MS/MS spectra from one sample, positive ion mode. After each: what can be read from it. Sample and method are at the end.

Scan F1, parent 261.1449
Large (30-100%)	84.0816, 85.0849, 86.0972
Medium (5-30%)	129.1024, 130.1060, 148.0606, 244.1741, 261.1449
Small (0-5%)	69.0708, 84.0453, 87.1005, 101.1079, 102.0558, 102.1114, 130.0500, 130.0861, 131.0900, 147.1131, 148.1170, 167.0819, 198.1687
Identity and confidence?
[M+H]+ of C11H20N2O5; probably Leu-Glu, CC(C)CC(N)C(=O)NC(CCC(=O)O)C(=O)O or a near isomer. Class: Carboxylic acids and derivatives. (p = 0.71). RT = 0.5 min.
Chance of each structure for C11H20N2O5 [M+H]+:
Isoleucylglutamate, CCC(C)C(N)C(=O)NC(CCC(=O)O)C(=O)O (16%)
Leu-Glu, CC(C)CC(N)C(=O)NC(CCC(=O)O)C(=O)O (8%)
something else (76%)
Peaks:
69.0708 C5H9+
84.0816 C5H10N+
86.0972 C5H12N+
129.1024 C6H13N2O+
147.1131 C6H15N2O2+
148.0606 C5H10NO4+
261.1449 C11H21N2O5+ (precursor)

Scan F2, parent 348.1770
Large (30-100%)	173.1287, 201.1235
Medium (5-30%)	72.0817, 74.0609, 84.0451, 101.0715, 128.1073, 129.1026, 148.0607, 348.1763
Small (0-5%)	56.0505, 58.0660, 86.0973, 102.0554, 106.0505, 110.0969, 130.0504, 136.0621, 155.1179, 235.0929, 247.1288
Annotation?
Tentatively Thr-Val-Glu, CC(C)C(NC(=O)C(N)C(C)O)C(=O)NC(CCC(=O)O)C(=O)O or a related isomer (C14H25N3O7, [M+H]+). (p = 0.53). RT = 0.5 min.
Chance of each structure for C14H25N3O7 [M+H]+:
Thr-Val-Glu, CC(C)C(NC(=O)C(N)C(C)O)C(=O)NC(CCC(=O)O)C(=O)O (53%)
something else (47%)
Peaks:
72.0817 C4H10N+
74.0609 C3H8NO+
84.0451 C4H6NO+
101.0715 C4H9N2O+
128.1073 C7H14NO+
129.1026 C6H13N2O+
148.0607 C5H10NO4+
173.1287 C8H17N2O2+
201.1235 C9H17N2O3+
348.1763 C14H26N3O7+ (precursor)

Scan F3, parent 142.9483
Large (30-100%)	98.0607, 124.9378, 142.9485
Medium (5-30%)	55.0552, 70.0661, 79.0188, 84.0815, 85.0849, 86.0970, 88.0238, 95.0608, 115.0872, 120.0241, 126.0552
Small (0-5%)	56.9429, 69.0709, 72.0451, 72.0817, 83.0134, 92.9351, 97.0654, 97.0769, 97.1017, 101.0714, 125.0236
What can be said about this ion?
Neutral losses: H2O to 124.9378. RT = 0.5 min

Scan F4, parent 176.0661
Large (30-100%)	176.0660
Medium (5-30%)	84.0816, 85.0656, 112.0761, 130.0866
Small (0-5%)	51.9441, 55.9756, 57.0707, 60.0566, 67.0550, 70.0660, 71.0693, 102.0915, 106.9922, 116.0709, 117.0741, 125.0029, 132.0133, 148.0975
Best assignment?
Not annotated. RT = 0.5 min

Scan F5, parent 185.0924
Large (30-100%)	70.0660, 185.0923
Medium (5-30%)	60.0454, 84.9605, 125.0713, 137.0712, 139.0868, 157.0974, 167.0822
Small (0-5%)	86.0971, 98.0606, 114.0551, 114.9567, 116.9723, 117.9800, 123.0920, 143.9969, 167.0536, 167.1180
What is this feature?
Composition C8H13N2O3+; not identified further. Class: Carboxylic acids and derivatives. This scan alone may not settle the call. (p = 0.98). RT = 0.5 min.
Chance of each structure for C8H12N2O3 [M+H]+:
O=C1NC(CO)C(=O)N2CCCC12 (43%)
something else (57%)
Peaks:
60.0454 C2H6NO+
70.0660 C4H8N+
98.0606 C5H8NO+
125.0713 C6H9N2O+
137.0712 C7H9N2O+
139.0868 C7H11N2O+
157.0974 C7H13N2O2+
167.0822 C8H11N2O2+
185.0923 C8H13N2O3+ (precursor)

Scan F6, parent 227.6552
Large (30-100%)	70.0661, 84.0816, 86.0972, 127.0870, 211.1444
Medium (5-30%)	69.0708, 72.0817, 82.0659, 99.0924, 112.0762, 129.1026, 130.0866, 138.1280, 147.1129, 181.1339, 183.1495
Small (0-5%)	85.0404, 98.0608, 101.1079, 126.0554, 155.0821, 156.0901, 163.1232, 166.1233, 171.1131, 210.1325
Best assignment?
Unassigned. RT = 0.6 min

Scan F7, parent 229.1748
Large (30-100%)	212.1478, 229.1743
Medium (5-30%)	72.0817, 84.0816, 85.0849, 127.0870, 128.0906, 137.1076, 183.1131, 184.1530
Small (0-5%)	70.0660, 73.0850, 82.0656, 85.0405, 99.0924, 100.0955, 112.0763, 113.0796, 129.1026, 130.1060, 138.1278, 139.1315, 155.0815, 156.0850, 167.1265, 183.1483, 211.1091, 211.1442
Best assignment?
Composition C11H22N3O2+; not identified further. The selected precursor is its M+1 isotope peak. RT = 0.6 min

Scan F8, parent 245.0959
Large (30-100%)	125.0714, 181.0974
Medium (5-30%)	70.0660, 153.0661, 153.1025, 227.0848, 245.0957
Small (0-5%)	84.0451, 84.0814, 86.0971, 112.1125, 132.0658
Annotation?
Tentatively Cyclo(L-Pro-OMet), C[S+]([O-])CCC1NC(=O)C2CCCN2C1=O or a related isomer (C10H16N2O3S, [M+H]+). Class: Carboxylic acids and derivatives. (p = 0.65). RT = 0.6 min.
Chance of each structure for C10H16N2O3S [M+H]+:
Cyclo(L-Pro-OMet), C[S+]([O-])CCC1NC(=O)C2CCCN2C1=O (65%)
something else (35%)
Peaks:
70.0660 C4H8N+
125.0714 C6H9N2O+
153.0661 C7H9N2O2+
153.1025 C8H13N2O+
181.0974 C9H13N2O2+
227.0848 C10H15N2O2S+
245.0957 C10H17N2O3S+ (precursor)

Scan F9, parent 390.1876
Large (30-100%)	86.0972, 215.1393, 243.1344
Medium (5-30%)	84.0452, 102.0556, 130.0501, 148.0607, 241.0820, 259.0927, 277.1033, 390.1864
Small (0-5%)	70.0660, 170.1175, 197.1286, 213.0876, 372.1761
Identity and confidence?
Tentatively Leu-Glu-Glu, CC(C)CC(N)C(=O)NC(CCC(=O)O)C(=O)NC(CCC(=O)O)C(=O)O or a related isomer (C16H27N3O8, [M+H]+). Class: Polypeptides. (p = 0.52). RT = 0.7 min.
Chance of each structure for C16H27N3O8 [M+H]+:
Leu-Glu-Glu, CC(C)CC(N)C(=O)NC(CCC(=O)O)C(=O)NC(CCC(=O)O)C(=O)O (40%)
Ile-Glu-Glu, CCC(C)C(N)C(=O)NC(CCC(=O)O)C(=O)NC(CCC(=O)O)C(=O)O (6%)
something else (54%)
Peaks:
84.0452 C4H6NO+
86.0972 C5H12N+
102.0556 C4H8NO2+
130.0501 C5H8NO3+
148.0607 C5H10NO4+
215.1393 C10H19N2O3+
241.0820 C10H13N2O5+
243.1344 C11H19N2O4+
259.0927 C10H15N2O6+
277.1033 C10H17N2O7+
390.1864 C16H28N3O8+ (precursor)

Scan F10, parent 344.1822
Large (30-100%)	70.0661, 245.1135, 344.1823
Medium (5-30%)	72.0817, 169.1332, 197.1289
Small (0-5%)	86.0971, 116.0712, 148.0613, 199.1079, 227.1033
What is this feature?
Tentatively Val-Pro-Glu, CC(C)C(N)C(=O)N1CCCC1C(=O)NC(CCC(=O)O)C(=O)O or a related isomer (C15H25N3O6, [M+H]+). Class: Polypeptides. (p = 0.53). RT = 0.7 min.
Chance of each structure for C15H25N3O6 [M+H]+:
Val-Pro-Glu, CC(C)C(N)C(=O)N1CCCC1C(=O)NC(CCC(=O)O)C(=O)O (53%)
something else (47%)
Peaks:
70.0661 C4H8N+
72.0817 C4H10N+
86.0971 C5H12N+
169.1332 C9H17N2O+
197.1289 C10H17N2O2+
245.1135 C10H17N2O5+
344.1823 C15H26N3O6+ (precursor)

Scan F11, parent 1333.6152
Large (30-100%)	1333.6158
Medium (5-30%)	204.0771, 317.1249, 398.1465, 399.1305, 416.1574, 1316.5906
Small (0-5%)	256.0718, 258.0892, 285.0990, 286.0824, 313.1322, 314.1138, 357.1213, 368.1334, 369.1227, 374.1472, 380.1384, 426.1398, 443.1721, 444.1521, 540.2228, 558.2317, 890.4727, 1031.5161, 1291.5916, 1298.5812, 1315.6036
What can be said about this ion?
Neutral losses: NH3 to 1316.5906, H2O to 1315.6036, H2O + NH3 to 1298.5812. RT = 0.7 min

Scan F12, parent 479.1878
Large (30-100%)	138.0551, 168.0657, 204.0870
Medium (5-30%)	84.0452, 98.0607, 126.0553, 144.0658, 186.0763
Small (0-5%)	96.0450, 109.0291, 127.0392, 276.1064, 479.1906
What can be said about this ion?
[M+H-H2O]+ of C19H32N2O13; probably (NAG)(NAM)-None, CC(=O)NC1C(OC2C(CO)OC(O)C(NC(C)=O)C2OC(C)C(=O)O)OC(CO)C(O)C1O or a near isomer. Class: Organooxygen compounds. (p = 0.82). RT = 0.7 min.
Chance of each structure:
(NAG)(NAM)-None, CC(=O)NC1C(OC2C(CO)OC(O)C(NC(C)=O)C2OC(C)C(=O)O)OC(CO)C(O)C1O as [M+H-H2O]+ (48%)
(NAG)(anNAM)-None, CC(=O)NC1C(OC2C3COC(O3)C(NC(C)=O)C2OC(C)C(=O)O)OC(CO)C(O)C1O as [M+H]+ (7%)
beta-MurNAc-(1->4)-GlcpNAc, CC(=O)NC1C(O)OC(CO)C(OC2OC(CO)C(O)C(OC(C)C(=O)O)C2NC(C)=O)C1O as [M+H-H2O]+ (7%)
CC(=O)NC1C(OC(=O)C(C)OC2C(O)C(CO)OC(O)C2NC(C)=O)OC(CO)C(O)C1O as [M+H-H2O]+ (3%)
something else (35%)
Peaks:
84.0452 C4H6NO+
96.0450 C5H6NO+
98.0607 C5H8NO+
126.0553 C6H8NO2+
138.0551 C7H8NO2+
144.0658 C6H10NO3+
168.0657 C8H10NO3+
186.0763 C8H12NO4+
204.0870 C8H14NO5+
479.1906 C19H31N2O12+ (precursor)

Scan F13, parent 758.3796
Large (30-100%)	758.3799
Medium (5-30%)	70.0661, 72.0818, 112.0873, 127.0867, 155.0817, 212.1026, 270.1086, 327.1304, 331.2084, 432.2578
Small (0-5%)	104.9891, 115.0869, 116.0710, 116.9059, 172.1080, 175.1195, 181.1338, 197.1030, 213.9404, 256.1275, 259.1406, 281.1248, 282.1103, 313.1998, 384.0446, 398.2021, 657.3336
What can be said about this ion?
Best ion formula, uncertain: C30H52N11O12+. Class: Polypeptides. (p = 0.76). RT = 0.7 min.
Peaks:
70.0661 C4H8N+
72.0818 C4H10N+
112.0873 C5H10N3+
115.0869 C5H11N2O+
116.0710 C5H10NO2+
127.0867 C6H11N2O+
155.0817 C7H11N2O2+
172.1080 C7H14N3O2+
175.1195 C6H15N4O2+
181.1338 C10H17N2O+
259.1406 C10H19N4O4+
270.1086 C11H16N3O5+
331.2084 C11H25N9O3+•
657.3336 C26H45N10O10+
758.3799 C30H52N11O12+ (precursor)

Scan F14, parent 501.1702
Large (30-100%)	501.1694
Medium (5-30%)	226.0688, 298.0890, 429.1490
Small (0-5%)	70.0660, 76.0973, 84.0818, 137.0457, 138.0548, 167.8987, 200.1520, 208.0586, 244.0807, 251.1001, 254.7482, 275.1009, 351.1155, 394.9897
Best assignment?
[M+Na]+ of C19H30N2O12, probably (NAG)(anNAM)-None, CC(=O)NC1C(OC2C3COC(O3)C(NC(C)=O)C2OC(C)C(=O)O)OC(CO)C(O)C1O. (p = 0.76). RT = 0.8 min.
Chance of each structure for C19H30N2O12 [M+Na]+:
(NAG)(anNAM)-None, CC(=O)NC1C(OC2C3COC(O3)C(NC(C)=O)C2OC(C)C(=O)O)OC(CO)C(O)C1O (76%)
something else (24%)
Peaks:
70.0660 C4H8N+
84.0818 C5H10N+
137.0457 C4H9O5+
138.0548 C7H8NO2+
208.0586 C8H11NNaO4+
226.0688 C8H13NNaO5+
244.0807 C8H15NNaO6+
251.1001 C10H16N2NaO4+
275.1009 C12H16N2NaO4+
429.1490 C16H26N2NaO10+
501.1694 C19H30N2NaO12+ (precursor)

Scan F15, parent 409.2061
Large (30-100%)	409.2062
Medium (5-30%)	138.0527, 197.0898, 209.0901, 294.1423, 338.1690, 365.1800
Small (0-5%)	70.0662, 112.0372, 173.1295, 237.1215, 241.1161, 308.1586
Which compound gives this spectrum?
Likely formula C17H30N4O6 ([M+Na]+, ion C17H30N4NaO6+). (p = 0.90). RT = 0.8 min.
Chance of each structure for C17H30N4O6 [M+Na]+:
CC(NC(=O)C1CCCN1C(=O)C(NC(=O)C(N)C(C)O)C(C)C)C(=O)O (in silico) (19%)
CC(C)C(NC(=O)C(N)C(C)O)C(=O)N1CCCC1C(=O)N(C)CC(=O)O (8%)
something else (73%)
Peaks:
138.0527 C5H9NNaO2+
173.1295 C8H17N2O2+
197.0898 C7H14N2NaO3+
209.0901 C8H14N2NaO3+
237.1215 C10H18N2NaO3+
241.1161 C9H18N2NaO4+
294.1423 C12H21N3NaO4+
308.1586 C13H23N3NaO4+
338.1690 C14H25N3NaO5+
365.1800 C15H26N4NaO5+
409.2062 C17H30N4NaO6+ (precursor)

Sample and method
Organism or sample type: Pseudomonas aeruginosa
Acquired on: Q Exactive Focus
Preparation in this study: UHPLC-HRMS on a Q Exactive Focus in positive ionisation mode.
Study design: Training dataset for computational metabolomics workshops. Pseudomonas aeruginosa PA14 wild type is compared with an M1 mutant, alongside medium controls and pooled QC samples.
Strain: PA14
Method: UHPLC-HRMS Q Exactive Focus positive mode
Genotype: M1 mutant
Data set: PA M1 PA14 dataset workshop material
Repository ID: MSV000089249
